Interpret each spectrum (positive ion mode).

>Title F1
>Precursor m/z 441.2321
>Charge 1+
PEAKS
70.065 79 = C4H8N+
72.081 32 = C4H10N+
74.060 4 = C3H8NO+
84.081 19 = C5H10N+
86.096 36 = C5H12N+
91.004 4
91.890 5
110.071 26 = C5H8N3+
120.081 5 = C8H10N+
121.115 4
129.102 9 = C6H13N2O+
136.076 16 = C8H10NO+
142.994 5
143.118 16 = C7H15N2O+
156.077 9 = C6H10N3O2+
185.054 14 = C5H10N2NaO4+
187.108 8 = C8H15N2O3+
188.071 5 = C11H10NO2+
211.069 7 = C7H12N2NaO4+
217.118 38 = C9H17N2O4+
229.080 20 = C7H14N2NaO5+
229.155 5 = C11H21N2O3+
230.082 7
248.737 5
279.134 8
298.137 27 = C11H21N3NaO5+
299.140 8
305.797 5
342.163 41 = C13H25N3NaO6+ loss of C5H9NO
345.834 5
355.137 8
361.189 6
397.206 12 = C16H30N4NaO6+ loss of C2H4O
412.159 31
413.162 6
441.232 100 = precursor
-> C18H34N4NaO7+; most likely C18H34N4O7 as [M+Na]+. No structure assigned. This ion alone may not settle the call. RT 2.2 min.

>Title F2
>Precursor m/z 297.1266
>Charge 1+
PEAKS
56.050 48 = C3H6N+
61.011 14 = C2H5S+
68.050 49 = C4H6N+
68.926 3
70.065 55 = C4H8N+
70.954 3
71.074 4
72.081 33 = C4H10N+
74.060 4
85.028 4 = C4H5O2+
86.096 18 = C5H12N+
87.055 3
88.039 4
91.890 6
104.053 100 = C4H10NS+
105.056 4
114.037 13 = C5H8NS+
120.081 15 = C8H10N+
129.102 49 = C6H13N2O+
136.076 3
141.103 8 = C7H13N2O+
142.097 3
143.118 8 = C7H15N2O+
166.086 15 = C9H12NO2+
173.074 4 = C7H13N2OS+
173.129 8 = C8H17N2O2+
181.043 8 = C8H9N2OS+
183.149 11 = C10H19N2O+
207.059 9 = C10H11N2OS+ loss of C4H10O2
213.087 7
214.917 3
230.114 31
232.929 4
253.064 32 = C11H13N2O3S+ loss of C3H8
254.132 21
297.129 6 = precursor
-> [M+H]+ of C14H20N2O3S; a weak lead is H-Met-Phe-OH, CSCCC(N)C(=O)NC(Cc1ccccc1)C(=O)O or something close to it. Class: Carboxylic acids and derivatives. RT 2.4 min.
Structure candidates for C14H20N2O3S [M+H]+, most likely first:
H-Met-Phe-OH, CSCCC(N)C(=O)NC(Cc1ccccc1)C(=O)O (50%)
none of these (50%)

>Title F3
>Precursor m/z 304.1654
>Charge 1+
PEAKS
72.081 60 = C4H10N+
86.096 4
98.060 3
107.086 5 = C8H11+
116.071 8 = C5H10NO2+
130.065 18 = C9H8N+
132.081 26 = C9H10N+
144.081 37 = C10H10N+
146.060 4
149.096 5 = C10H13O+
159.092 100 = C10H11N2+
160.095 11
170.060 21 = C11H8NO+
188.071 44 = C11H10NO2+
189.074 5
205.097 27 = C11H13N2O2+ loss of C5H9NO
259.144 6 = C15H19N2O2+ loss of CH3NO
287.139 57 = C16H19N2O3+ loss of NH3
288.142 12
304.165 9 = precursor
-> Likely Val-trp, CC(C)C(N)C(=O)NC(Cc1c[nH]c2ccccc12)C(=O)O or a close isomer (C16H21N3O3, [M+H]+). Class: Carboxylic acids and derivatives. RT 2.3 min.
Structure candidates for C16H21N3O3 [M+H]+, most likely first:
Val-trp, CC(C)C(N)C(=O)NC(Cc1c[nH]c2ccccc12)C(=O)O (74%)
tryptophylvaline, CC(C)C(NC(=O)C(N)Cc1c[nH]c2ccccc12)C(=O)O (4%)
2-(2-aminopentanoylamino)-3-(1H-indol-3-yl)propanoic acid, CCCC(N)C(=O)NC(Cc1c[nH]c2ccccc12)C(=O)O (3%)
none of these (19%)

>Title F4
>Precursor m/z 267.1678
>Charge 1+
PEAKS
60.045 14 = C2H6NO+
70.029 2
87.055 2
120.081 49 = C8H10N+
121.065 2
121.084 4
154.084 28 = C6H13NNaO2+
162.092 2
163.075 2
180.102 53 = C10H14NO2+ loss of C2H10NNaO
181.105 6
207.113 15
208.116 2
267.168 100 = precursor
-> C12H24N2NaO3+; most likely C12H24N2O3 as [M+Na]+. No structure assigned. Class: Carboxylic acids and derivatives. RT 2.3 min.
Structure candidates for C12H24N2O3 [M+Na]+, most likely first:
Leucylleucine, CC(C)CC(N)C(=O)NC(CC(C)C)C(=O)O (14%)
H-Ile-Leu-OH, CCC(C)C(N)C(=O)NC(CC(C)C)C(=O)O (10%)
Isoleucylisoleucine, CCC(C)C(N)C(=O)NC(C(=O)O)C(C)CC (6%)
H-Leu-Ile-OH, CCC(C)C(NC(=O)C(N)CC(C)C)C(=O)O (3%)
none of these (67%)

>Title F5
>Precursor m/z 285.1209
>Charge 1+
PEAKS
69.070 8 = C5H9+
70.065 34 = C4H8N+
72.081 20 = C4H10N+
81.009 7 = C3HN2O+
83.868 6
84.044 27 = C4H6NO+
84.081 7 = C5H10N+
86.096 63 = C5H12N+
87.100 6
117.048 6
129.066 20 = C5H9N2O2+
132.102 33 = C6H14NO2+
138.053 17 = C5H9NNaO2+
143.118 10 = C7H15N2O+
181.229 7
188.068 58 = C9H11NNaO2+ loss of C5H7NO
197.129 75 = C10H17N2O2+ loss of C4HNaO
198.132 18
243.133 39
244.136 11
248.867 7
269.086 12
277.298 6
285.121 100 = precursor
-> C14H18N2NaO3+; most likely C14H18N2O3 as [M+Na]+. No structure assigned. This scan alone may not settle the call. RT 2.2 min.

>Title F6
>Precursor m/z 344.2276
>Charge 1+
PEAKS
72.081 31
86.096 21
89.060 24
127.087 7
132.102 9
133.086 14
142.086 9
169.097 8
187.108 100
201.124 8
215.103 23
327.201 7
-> Composition C14H34NO8+; not identified further. This scan alone may not settle the call. Some main peaks are unassigned, so the spectrum may be mixed. RT 2.2 min.

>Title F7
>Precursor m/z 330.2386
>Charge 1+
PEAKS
72.081 100 = C4H10N+
73.084 4
86.096 65 = C5H12N+
132.102 4
171.149 51 = C9H19N2O+
172.153 5
173.129 24 = C8H17N2O2+
185.165 57 = C10H21N2O+
186.169 5
199.144 20 = C10H19N2O2+
201.124 5 = C9H17N2O3+
213.160 18 = C11H21N2O2+
217.155 4 = C10H21N2O3+
231.170 4 = C11H23N2O3+ loss of C5H9NO
-> [M+H]+ of C16H31N3O4; a weak lead is Val-Val-Ile, CCC(C)C(NC(=O)C(NC(=O)C(N)C(C)C)C(C)C)C(=O)O or something close to it. Class: Polypeptides. RT 2.4 min.
Structure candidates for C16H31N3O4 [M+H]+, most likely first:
Val-Val-Ile, CCC(C)C(NC(=O)C(NC(=O)C(N)C(C)C)C(C)C)C(=O)O (21%)
Val-Ile-Val, CCC(C)C(NC(=O)C(N)C(C)C)C(=O)NC(C(=O)O)C(C)C (13%)
none of these (66%)

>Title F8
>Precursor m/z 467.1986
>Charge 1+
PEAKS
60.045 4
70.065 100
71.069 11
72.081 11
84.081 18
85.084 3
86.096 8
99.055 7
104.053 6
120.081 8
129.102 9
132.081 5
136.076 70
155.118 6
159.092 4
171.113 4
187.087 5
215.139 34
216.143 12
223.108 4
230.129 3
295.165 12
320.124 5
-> Ranked ion formulas (unconfirmed): C17H31N4O11+ (87% of fragment height). Top candidate: [M+H]+ of C17H30N4O11. Under C17H31N4O11+: assigned ions: 320.124 C15H18N3O5+, 295.165 C15H23N2O4+, 215.139 C10H19N2O3+, 187.087 C11H11N2O+, 155.118 C8H15N2O+, 136.076 C8H10NO+, 132.081 C9H10N+, 129.102 C6H13N2O+, 120.081 C8H10N+, 99.055 C4H7N2O+, 86.096 C5H12N+, 84.081 C5H10N+, 72.081 C4H10N+, 70.065 C4H8N+. RT 2.4 min.

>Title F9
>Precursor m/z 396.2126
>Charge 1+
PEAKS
56.050 4
74.060 7 = C3H8NO+
84.044 4
86.096 6 = C5H12N+
101.071 17 = C4H9N2O+
136.076 36 = C8H10NO+
174.092 4 = C11H12NO+
192.102 8 = C11H14NO2+
193.097 6 = C10H13N2O2+
237.123 100 = C12H17N2O3+
238.127 12
265.118 15 = C13H17N2O4+
295.165 4 = C15H23N2O4+
-> [M+H]+ of C19H29N3O6; a weak lead is Thr-Tyr-Ile, CCC(C)C(NC(=O)C(Cc1ccc(O)cc1)NC(=O)C(N)C(C)O)C(=O)O or something close to it. RT 2.3 min.

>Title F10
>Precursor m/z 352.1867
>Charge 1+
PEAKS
60.045 4 = C2H6NO+
72.081 19 = C4H10N+
87.055 8 = C3H7N2O+
114.091 8 = C6H12NO+
120.081 13 = C8H10N+
159.113 100 = C7H15N2O2+
160.116 7
166.086 12 = C9H12NO2+
187.108 21 = C8H15N2O3+
-> Likely Ser-Val-Phe, CC(C)C(NC(=O)C(N)CO)C(=O)NC(Cc1ccccc1)C(=O)O or a close isomer (C17H25N3O5, [M+H]+). Class: Polypeptides. RT 2.4 min.
Structure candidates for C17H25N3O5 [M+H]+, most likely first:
Ser-Val-Phe, CC(C)C(NC(=O)C(N)CO)C(=O)NC(Cc1ccccc1)C(=O)O (72%)
none of these (28%)

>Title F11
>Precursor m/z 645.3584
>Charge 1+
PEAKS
70.065 44 = C4H8N+
72.081 7 = C4H10N+
84.044 42 = C4H6NO+
84.081 9 = C5H10N+
86.096 78 = C5H12N+
91.892 9
101.071 100 = C4H9N2O+
110.071 14 = C5H8N3+
120.081 7 = C8H10N+
129.102 12 = C6H13N2O+
130.050 20 = C5H8NO3+
130.065 28 = C9H8N+
136.076 9 = C8H10NO+
147.077 32 = C5H11N2O3+
156.076 6 = C6H10N3O2+
157.134 16 = C8H17N2O+
159.091 27 = C10H11N2+
170.060 16 = C11H8NO+
173.129 19 = C8H17N2O2+
185.128 26 = C9H17N2O2+
200.103 7 = C8H14N3O3+
201.124 7 = C9H17N2O3+
230.113 8 = C9H16N3O4+
269.140 6 = C15H17N4O+
287.150 7
299.102 8
302.170 8
313.187 19
316.129 16 = C16H18N3O4+
317.132 6
333.155 15
387.187 10
461.276 6 = C24H37N4O5+
490.191 7 = C20H29N5NaO8+
631.630 5
645.356 8 = precursor
-> C30H50N6NaO8+; most likely C30H50N6O8 as [M+Na]+. No structure assigned. Class: Polypeptides. This ion alone may not settle the call. RT 2.4 min.

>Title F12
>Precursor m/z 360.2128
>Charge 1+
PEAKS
55.055 3
70.065 7 = C4H8N+
72.081 100 = C4H10N+
73.084 4
84.044 5 = C4H6NO+
86.096 21 = C5H12N+
102.055 17 = C4H8NO2+
132.102 10 = C6H14NO2+
146.118 4
183.113 7 = C9H15N2O2+
197.129 18 = C10H17N2O2+
201.124 63 = C9H17N2O3+
202.127 6
229.118 55 = C10H17N2O4+
230.122 5
243.134 20 = C11H19N2O4+
261.144 5 = C11H21N2O5+ loss of C5H9NO
-> C16H30N3O6+; most likely C16H29N3O6 as [M+H]+. No structure assigned. RT 2.3 min.
Structure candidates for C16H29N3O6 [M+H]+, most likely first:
Val-Glu-Ile, CCC(C)C(NC(=O)C(CCC(=O)O)NC(=O)C(N)C(C)C)C(=O)O (7%)
Glu-Val-Ile, CCC(C)C(NC(=O)C(NC(=O)C(N)CCC(=O)O)C(C)C)C(=O)O (3%)
none of these (90%)

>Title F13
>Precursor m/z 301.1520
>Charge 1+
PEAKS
60.081 14 = C3H10N+
60.953 4
68.050 5 = C4H6N+
70.065 26 = C4H8N+
72.020 4
81.070 61 = C6H9+
84.044 9 = C4H6NO+
84.081 7 = C5H10N+
85.028 23 = C4H5O2+
86.096 30 = C5H12N+
89.060 29
91.889 9
91.892 16
95.086 5 = C7H11+
99.080 100 = C6H11O+
116.071 7 = C5H10NO2+
118.036 5
120.081 25 = C8H10N+
130.050 8 = C5H8NO3+
133.086 5
138.055 11 = C7H8NO2+
159.102 12 = C8H15O3+
170.027 9
186.029 5
188.068 15 = C9H11NNaO2+
213.070 7
239.171 10
243.123 9
255.113 28
257.181 6
257.988 5
259.108 14
264.983 5
283.176 13
301.152 39 = precursor
-> Best ion formula, uncertain: C15H22N2NaO3+. RT 2.4 min.

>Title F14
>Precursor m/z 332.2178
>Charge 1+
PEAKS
72.081 45 = C4H10N+
74.060 35 = C3H8NO+
84.044 3
86.096 100 = C5H12N+
87.100 6
118.086 10 = C5H12NO2+
125.107 8 = C7H13N2+
128.107 17 = C7H14NO+
132.102 7 = C6H14NO2+
142.123 31 = C8H16NO+
146.060 4 = C9H8NO+
152.107 12 = C9H14NO+
155.118 4
169.133 9 = C9H17N2O+
173.129 33 = C8H17N2O2+
183.113 7 = C9H15N2O2+
187.144 55 = C9H19N2O2+
188.071 17
188.148 6
197.129 6 = C10H17N2O2+
201.124 27 = C9H17N2O3+
215.139 49 = C10H19N2O3+
216.142 6
219.134 35 = C9H19N2O4+
220.138 3
229.118 5 = C10H17N2O4+
233.149 16 = C10H21N2O4+ loss of C5H9NO
314.207 8 = C15H28N3O4+ loss of H2O
-> [M+H]+ of C15H29N3O5; a weak lead is Ile-Thr-Val, CCC(C)C(N)C(=O)NC(C(=O)NC(C(=O)O)C(C)C)C(C)O or something close to it. Class: Polypeptides. RT 2.3 min.
Structure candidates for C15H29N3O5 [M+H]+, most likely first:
Ile-Thr-Val, CCC(C)C(N)C(=O)NC(C(=O)NC(C(=O)O)C(C)C)C(C)O (41%)
Leu-Thr-Val, CC(C)CC(N)C(=O)NC(C(=O)NC(C(=O)O)C(C)C)C(C)O (7%)
none of these (52%)

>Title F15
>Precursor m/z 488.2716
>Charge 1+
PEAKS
70.065 4
72.081 8 = C4H10N+
84.044 9 = C4H6NO+
86.096 100 = C5H12N+
87.100 3
101.071 12 = C4H9N2O+
102.055 9 = C4H8NO2+
132.102 17 = C6H14NO2+
183.113 10 = C9H15N2O2+
197.129 8 = C10H17N2O2+
201.124 15 = C9H17N2O3+
211.108 3
215.139 39 = C10H19N2O3+
229.118 4 = C10H17N2O4+
242.150 7 = C11H20N3O3+
243.134 35 = C11H19N2O4+
247.129 19 = C10H19N2O5+
339.166 3
358.161 10 = C15H24N3O7+
-> Best ion formula, uncertain: C21H38N5O8+. RT 2.5 min.

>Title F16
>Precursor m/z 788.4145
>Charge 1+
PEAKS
70.065 70 = C4H8N+
72.081 22 = C4H10N+
84.044 11 = C4H6NO+
84.081 8 = C5H10N+
86.096 100 = C5H12N+
101.071 10 = C4H9N2O+
111.055 5 = C5H7N2O+
129.066 8 = C5H9N2O2+
129.102 7 = C6H13N2O+
140.082 8 = C6H10N3O+
141.066 8 = C6H9N2O2+
143.118 7 = C7H15N2O+
157.061 17 = C6H9N2O3+
157.097 10 = C7H13N2O2+
158.092 7 = C6H12N3O2+
168.077 32 = C7H10N3O2+
169.061 11 = C7H9N2O3+
169.134 76 = C9H17N2O+
170.137 9
183.113 6 = C9H15N2O2+
185.092 10 = C8H13N2O3+
186.088 23 = C7H12N3O3+
197.129 43 = C10H17N2O2+
201.123 7 = C9H17N2O3+
208.108 5 = C10H14N3O2+
236.139 6 = C12H18N3O2+
254.150 7 = C12H20N3O3+
258.144 5 = C11H20N3O4+
281.161 6 = C13H21N4O3+
282.145 18 = C13H20N3O4+
284.160 6 = C13H22N3O4+
298.176 5 = C14H24N3O4+
299.171 18
316.186 32 = C14H26N3O5+
317.189 6
350.182 4
-> Best ion formula, uncertain: C33H58N9O13+. RT 2.4 min.

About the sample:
Organism: Homo sapiens
Instrument: Q Exactive
Preparation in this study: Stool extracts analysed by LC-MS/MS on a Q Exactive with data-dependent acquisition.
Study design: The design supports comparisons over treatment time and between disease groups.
Clinical group: Crohn's disease
Material: feces
Time: week 0
Project: Untargeted Metabolomics Samples UCSD
Keywords: untargeted metabolomics, LCMS
MassIVE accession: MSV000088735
